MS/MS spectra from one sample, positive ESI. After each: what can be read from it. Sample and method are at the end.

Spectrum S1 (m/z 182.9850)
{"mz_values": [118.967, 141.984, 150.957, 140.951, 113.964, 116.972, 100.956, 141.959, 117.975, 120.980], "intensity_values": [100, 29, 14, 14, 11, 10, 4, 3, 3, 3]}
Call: Reads as inorganic or metal-containing ion. (p = 0.80). RT = 6.3 min

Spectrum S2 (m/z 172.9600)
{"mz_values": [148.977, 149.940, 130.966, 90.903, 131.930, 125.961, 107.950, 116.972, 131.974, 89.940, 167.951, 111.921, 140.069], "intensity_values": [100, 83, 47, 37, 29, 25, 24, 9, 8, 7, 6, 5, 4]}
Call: Reads as inorganic or metal-containing ion. (p = 0.80). RT = 6.5 min

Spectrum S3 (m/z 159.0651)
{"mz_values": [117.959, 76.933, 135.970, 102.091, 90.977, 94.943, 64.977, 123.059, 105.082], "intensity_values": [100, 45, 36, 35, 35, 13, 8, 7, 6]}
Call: Reads as inorganic or metal-containing ion. (p = 0.80). RT = 6.5 min

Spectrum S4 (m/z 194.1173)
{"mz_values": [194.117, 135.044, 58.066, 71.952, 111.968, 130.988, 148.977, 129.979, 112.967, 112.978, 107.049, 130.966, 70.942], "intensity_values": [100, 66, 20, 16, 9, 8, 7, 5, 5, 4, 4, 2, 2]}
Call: Likely formula C11H16NO2 ([M]+, ion C11H16NO2+). (p = 0.81). RT = 6.6 min.
Fragment ions: 194.117 C11H16NO2+ precursor; 135.044 C8H7O2+ (loss of C3H9N); 107.049 C7H7O+ (loss of C4H9NO); 58.066 C3H8N+
Chance of each structure for C11H16NO2 [M]+: (4-carboxyphenyl)methyl-trimethylazanium, C[N+](C)(C)Cc1ccc(C(=O)O)cc1 0.48; (3-carboxyphenyl)methyl-trimethylazanium, C[N+](C)(C)Cc1cccc(C(=O)O)c1 0.03; none of these 0.49

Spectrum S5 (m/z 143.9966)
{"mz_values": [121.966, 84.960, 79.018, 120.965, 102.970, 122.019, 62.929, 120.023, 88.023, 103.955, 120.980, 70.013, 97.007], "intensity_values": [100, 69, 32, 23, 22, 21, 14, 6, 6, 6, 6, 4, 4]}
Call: Reads as inorganic or metal-containing ion. A better scan would help confirm this. (p = 0.78). RT = 6.6 min

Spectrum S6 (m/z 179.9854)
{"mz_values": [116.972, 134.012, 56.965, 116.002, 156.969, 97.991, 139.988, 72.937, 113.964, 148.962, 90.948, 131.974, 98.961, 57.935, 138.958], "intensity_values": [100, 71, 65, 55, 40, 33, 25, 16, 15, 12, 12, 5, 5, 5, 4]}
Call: Reads as inorganic or metal-containing ion. (p = 0.80). RT = 6.7 min

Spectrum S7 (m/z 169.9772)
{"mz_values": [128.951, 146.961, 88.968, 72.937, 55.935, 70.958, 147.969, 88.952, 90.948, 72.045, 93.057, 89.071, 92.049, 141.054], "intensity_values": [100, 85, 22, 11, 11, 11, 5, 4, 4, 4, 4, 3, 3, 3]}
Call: Reads as inorganic or metal-containing ion. (p = 0.80). RT = 6.7 min

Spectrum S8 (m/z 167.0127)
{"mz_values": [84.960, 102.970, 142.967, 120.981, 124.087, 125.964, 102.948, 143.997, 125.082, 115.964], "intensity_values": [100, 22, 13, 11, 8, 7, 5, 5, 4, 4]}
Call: Reads as inorganic or metal-containing ion. (p = 0.80). RT = 6.7 min

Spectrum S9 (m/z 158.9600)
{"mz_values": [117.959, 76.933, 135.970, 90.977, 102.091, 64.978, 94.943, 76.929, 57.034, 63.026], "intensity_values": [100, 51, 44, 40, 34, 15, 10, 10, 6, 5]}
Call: Reads as inorganic or metal-containing ion. (p = 0.80). RT = 6.8 min

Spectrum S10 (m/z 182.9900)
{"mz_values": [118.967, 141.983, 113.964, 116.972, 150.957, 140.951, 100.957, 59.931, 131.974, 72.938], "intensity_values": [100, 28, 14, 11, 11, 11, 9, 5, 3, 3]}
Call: Reads as inorganic or metal-containing ion. (p = 0.80). RT = 6.8 min

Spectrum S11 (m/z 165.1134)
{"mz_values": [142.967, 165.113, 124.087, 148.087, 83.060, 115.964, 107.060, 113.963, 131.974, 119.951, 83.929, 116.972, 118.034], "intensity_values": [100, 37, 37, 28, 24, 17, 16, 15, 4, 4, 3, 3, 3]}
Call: Ion formula probably C8H13N4+. RT = 6.8 min

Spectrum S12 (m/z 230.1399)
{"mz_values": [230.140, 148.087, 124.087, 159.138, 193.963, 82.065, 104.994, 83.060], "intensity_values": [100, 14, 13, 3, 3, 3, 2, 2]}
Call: Ion formula probably C12H16N5+. A better scan would help confirm this. (p = 0.88). RT = 6.8 min.
Fragment ions: 230.140 C12H16N5+ precursor; 148.087 C8H10N3+ (loss of C4H6N2); 124.087 C6H10N3+; 83.060 C4H7N2+; 82.065 C5H8N+

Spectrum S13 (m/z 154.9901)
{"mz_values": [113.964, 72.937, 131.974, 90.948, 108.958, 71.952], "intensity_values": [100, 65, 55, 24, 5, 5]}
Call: Reads as inorganic or metal-containing ion. (p = 0.80). RT = 6.8 min

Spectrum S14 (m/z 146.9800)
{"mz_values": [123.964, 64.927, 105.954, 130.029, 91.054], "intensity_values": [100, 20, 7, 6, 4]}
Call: Reads as inorganic or metal-containing ion. (p = 0.65). RT = 6.9 min

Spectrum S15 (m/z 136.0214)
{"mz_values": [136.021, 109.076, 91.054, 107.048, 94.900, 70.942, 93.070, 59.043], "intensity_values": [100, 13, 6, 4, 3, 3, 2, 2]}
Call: Formula: undetermined. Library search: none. RT = 7.0 min

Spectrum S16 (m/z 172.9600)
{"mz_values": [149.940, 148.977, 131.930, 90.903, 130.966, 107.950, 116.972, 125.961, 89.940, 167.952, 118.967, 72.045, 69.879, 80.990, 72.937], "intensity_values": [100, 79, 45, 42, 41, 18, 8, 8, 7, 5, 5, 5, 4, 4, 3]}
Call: Reads as inorganic or metal-containing ion. (p = 0.80). RT = 7.0 min

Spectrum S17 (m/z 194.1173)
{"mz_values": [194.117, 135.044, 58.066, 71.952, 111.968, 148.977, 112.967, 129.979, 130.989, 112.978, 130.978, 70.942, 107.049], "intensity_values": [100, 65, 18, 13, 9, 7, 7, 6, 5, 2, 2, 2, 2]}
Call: Likely formula C11H16NO2 ([M]+, ion C11H16NO2+). (p = 0.74). RT = 7.1 min.
Fragment ions: 194.117 C11H16NO2+ precursor; 135.044 C8H7O2+ (loss of C3H9N); 58.066 C3H8N+
Chance of each structure for C11H16NO2 [M]+: (4-carboxyphenyl)methyl-trimethylazanium, C[N+](C)(C)Cc1ccc(C(=O)O)cc1 0.53; none of these 0.47

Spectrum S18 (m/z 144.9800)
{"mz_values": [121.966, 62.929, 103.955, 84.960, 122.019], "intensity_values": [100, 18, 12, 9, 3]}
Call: Reads as inorganic or metal-containing ion. (p = 0.80). RT = 7.1 min

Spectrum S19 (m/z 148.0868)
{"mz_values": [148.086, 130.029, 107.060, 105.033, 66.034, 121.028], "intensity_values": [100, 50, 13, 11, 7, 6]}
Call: Ion formula probably C8H10N3+. A better scan would help confirm this. RT = 7.2 min

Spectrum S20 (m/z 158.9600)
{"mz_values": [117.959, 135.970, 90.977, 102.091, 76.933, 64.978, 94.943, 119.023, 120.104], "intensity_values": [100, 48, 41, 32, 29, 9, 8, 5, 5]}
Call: Reads as inorganic or metal-containing ion. (p = 0.80). RT = 7.3 min

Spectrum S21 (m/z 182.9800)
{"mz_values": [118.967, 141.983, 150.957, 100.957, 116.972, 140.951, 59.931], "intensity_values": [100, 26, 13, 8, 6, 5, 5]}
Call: Reads as inorganic or metal-containing ion. (p = 0.80). RT = 7.3 min

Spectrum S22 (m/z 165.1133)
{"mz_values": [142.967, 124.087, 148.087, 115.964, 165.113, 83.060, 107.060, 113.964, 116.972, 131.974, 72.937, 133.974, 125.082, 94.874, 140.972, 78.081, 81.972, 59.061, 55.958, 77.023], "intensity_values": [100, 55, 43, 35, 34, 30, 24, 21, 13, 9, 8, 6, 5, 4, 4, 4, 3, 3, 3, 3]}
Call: Ion formula probably C8H13N4+. RT = 7.3 min

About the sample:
Mass spectrometer: Q Exactive
Run type: blank
Method: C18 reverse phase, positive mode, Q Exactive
Data set: ONR Primary - Stool
